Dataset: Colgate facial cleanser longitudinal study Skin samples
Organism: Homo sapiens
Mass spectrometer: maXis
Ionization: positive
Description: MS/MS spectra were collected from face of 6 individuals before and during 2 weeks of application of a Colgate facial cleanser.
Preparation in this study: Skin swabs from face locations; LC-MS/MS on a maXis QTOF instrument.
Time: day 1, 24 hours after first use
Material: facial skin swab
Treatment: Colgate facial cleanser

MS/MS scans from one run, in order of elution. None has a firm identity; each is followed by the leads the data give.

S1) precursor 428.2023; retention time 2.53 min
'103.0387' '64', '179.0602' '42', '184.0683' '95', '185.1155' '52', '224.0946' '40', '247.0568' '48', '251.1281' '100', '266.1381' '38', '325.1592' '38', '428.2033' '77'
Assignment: Low-mass fragments fit 103.0387 C4H7O3+. Formula candidates: C19H30N3O8+ (91% of fragment height). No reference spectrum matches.

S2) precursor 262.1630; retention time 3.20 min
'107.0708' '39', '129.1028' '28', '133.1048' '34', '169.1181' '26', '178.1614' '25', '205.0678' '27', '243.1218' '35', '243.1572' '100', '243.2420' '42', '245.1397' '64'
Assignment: Best ion formula, uncertain: C12H24NO5+. A better scan would help confirm this. Some main peaks are unassigned, so the spectrum may be mixed.

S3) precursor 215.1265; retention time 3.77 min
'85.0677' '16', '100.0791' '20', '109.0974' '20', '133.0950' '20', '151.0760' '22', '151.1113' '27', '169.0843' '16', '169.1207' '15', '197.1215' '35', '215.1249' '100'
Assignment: Losses from the precursor: CH2O2 to 169.1207, C2H6O to 169.0843, CH2O2 + H2O to 151.1113. No formula scored well. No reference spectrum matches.
